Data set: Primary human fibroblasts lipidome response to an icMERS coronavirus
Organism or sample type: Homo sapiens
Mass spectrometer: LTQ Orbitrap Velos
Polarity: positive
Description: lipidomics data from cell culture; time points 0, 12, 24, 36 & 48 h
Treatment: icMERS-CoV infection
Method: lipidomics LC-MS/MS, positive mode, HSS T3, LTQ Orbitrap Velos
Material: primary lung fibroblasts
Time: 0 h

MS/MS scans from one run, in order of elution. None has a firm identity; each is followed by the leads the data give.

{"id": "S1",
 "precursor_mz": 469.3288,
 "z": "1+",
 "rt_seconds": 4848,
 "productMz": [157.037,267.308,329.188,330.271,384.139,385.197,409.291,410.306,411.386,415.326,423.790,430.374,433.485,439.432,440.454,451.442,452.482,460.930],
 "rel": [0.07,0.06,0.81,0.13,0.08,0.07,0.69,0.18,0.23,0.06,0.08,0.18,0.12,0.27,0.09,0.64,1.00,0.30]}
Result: Ion formula probably C28H46NaO4+. Another ion of the same compound would help confirm this. Some main peaks are unassigned, so the spectrum may be mixed.

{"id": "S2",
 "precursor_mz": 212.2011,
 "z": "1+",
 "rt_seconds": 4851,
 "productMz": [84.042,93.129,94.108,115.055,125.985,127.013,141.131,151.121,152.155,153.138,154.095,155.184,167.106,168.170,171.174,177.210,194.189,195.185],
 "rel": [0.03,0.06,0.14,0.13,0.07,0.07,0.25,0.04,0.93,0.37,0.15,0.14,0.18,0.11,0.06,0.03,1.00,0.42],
 "ann": ["","","","","","","","","","","","","","","C11H23O+ (loss of C2H3N)","","C13H24N+ (loss of H2O)",""]}
Result: Ion formula probably C13H26NO+.

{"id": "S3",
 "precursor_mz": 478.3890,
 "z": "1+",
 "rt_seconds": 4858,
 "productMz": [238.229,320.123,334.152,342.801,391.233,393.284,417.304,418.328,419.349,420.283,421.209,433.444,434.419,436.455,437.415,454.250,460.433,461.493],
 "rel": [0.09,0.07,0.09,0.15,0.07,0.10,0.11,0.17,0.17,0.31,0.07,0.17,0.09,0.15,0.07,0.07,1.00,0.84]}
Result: Ion formula probably C29H52NO4+. This scan alone may not settle the call. Some main peaks are unassigned, so the spectrum may be mixed.

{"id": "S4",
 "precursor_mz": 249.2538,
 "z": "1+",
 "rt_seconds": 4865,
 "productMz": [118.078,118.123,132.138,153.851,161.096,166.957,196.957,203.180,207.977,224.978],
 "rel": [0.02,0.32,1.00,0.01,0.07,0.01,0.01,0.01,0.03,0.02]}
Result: Low-mass fragments fit 132.138 C7H18NO+, 118.123 C6H16NO+.

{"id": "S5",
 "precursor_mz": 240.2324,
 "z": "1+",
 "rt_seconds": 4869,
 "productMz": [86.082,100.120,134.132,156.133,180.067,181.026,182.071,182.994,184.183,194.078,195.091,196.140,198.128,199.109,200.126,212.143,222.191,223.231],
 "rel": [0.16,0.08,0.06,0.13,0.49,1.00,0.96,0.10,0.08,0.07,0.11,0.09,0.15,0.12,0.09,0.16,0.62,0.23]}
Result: Ion formula probably C15H30NO+. This scan alone may not settle the call. Some main peaks are unassigned, so the spectrum may be mixed.

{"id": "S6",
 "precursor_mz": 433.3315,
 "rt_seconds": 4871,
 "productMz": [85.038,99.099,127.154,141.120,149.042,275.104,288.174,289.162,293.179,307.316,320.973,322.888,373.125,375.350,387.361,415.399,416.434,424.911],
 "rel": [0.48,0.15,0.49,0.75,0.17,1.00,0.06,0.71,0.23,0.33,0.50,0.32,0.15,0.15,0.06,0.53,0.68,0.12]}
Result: Ion formula probably C27H45O4+. This scan alone may not settle the call. Some main peaks are unassigned, so the spectrum may be mixed.

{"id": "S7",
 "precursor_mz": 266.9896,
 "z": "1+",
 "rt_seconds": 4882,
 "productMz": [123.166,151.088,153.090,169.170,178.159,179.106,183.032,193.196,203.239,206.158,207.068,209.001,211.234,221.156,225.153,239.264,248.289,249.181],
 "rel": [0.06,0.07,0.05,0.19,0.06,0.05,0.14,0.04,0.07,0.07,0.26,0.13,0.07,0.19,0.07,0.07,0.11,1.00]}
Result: Likely inorganic or metal-containing ion. This scan alone may not settle the call.

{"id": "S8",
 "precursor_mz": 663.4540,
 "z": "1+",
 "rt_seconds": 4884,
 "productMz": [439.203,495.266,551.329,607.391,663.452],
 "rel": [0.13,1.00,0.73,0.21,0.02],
 "ann": ["C26H32O4P+","C30H40O4P+ (loss of C12H24)","C34H48O4P+ (loss of C8H16)","C38H56O4P+ (loss of C4H8)","C42H64O4P+ precursor"]}
Result: [M+H]+ of C42H63O4P, probably Tris(2,4-di-tert-butylphenyl)phosphate, CC(C)(C)c1ccc(OP(=O)(Oc2ccc(C(C)(C)C)cc2C(C)(C)C)Oc2ccc(C(C)(C)C)cc2C(C)(C)C)c(C(C)(C)C)c1. Class: Organic phosphoric acids and derivatives.
Candidates for C42H63O4P [M+H]+, with the chance of each: Tris(2,4-di-tert-butylphenyl)phosphate, CC(C)(C)c1ccc(OP(=O)(Oc2ccc(C(C)(C)C)cc2C(C)(C)C)Oc2ccc(C(C)(C)C)cc2C(C)(C)C)c(C(C)(C)C)c1 80%; tris(3,5-ditert-butylphenyl) phosphate, CC(C)(C)c1cc(OP(=O)(Oc2cc(C(C)(C)C)cc(C(C)(C)C)c2)Oc2cc(C(C)(C)C)cc(C(C)(C)C)c2)cc(C(C)(C)C)c1 4%; none of these 16%

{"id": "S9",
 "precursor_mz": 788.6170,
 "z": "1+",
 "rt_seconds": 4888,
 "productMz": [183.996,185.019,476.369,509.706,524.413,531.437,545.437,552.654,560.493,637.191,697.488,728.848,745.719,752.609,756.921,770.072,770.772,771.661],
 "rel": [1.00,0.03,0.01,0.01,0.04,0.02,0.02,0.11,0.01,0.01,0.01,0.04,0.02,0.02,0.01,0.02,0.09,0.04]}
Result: Likely the lipid PC 36:1 (C44H86NO8P, [M+H]+).

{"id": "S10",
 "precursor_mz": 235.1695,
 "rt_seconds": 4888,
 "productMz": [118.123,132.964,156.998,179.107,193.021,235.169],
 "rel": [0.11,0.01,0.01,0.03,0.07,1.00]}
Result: Mass differences fit C4H8 to 179.107.

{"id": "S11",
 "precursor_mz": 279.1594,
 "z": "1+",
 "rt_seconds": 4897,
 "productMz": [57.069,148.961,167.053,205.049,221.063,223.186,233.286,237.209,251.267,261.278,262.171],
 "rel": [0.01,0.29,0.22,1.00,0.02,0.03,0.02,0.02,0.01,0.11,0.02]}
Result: Composition C16H23O4+; not identified further. This scan alone may not settle the call. Some main peaks are unassigned, so the spectrum may be mixed.

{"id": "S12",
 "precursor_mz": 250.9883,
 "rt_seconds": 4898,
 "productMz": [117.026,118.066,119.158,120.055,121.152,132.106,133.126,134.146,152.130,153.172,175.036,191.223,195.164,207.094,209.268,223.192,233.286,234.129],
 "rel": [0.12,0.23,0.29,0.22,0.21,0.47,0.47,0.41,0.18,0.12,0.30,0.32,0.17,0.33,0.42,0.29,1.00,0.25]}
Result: Likely inorganic or metal-containing ion. This scan alone may not settle the call.

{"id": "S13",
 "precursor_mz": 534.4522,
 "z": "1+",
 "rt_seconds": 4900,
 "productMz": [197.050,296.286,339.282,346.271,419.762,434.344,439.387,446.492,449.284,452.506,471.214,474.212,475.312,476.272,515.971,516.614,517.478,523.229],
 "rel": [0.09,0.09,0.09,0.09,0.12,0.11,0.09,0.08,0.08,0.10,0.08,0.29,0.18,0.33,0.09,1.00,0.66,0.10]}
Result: Ion formula probably C33H60NO4+.

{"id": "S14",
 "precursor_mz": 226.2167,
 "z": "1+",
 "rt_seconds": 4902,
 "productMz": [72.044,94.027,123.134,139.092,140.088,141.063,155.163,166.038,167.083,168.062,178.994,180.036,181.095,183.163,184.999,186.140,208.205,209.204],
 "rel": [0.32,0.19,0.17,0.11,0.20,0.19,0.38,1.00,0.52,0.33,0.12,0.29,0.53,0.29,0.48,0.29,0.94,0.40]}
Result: Ion formula probably C14H28NO+. Some main peaks are unassigned, so the spectrum may be mixed.

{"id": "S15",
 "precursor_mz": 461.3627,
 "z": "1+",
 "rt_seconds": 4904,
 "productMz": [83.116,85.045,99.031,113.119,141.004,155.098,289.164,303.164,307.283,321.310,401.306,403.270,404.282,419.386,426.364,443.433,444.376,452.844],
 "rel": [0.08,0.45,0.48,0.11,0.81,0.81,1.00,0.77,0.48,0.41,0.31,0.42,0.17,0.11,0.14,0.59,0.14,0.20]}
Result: Composition C29H49O4+; not identified further. This scan alone may not settle the call. Some main peaks are unassigned, so the spectrum may be mixed.
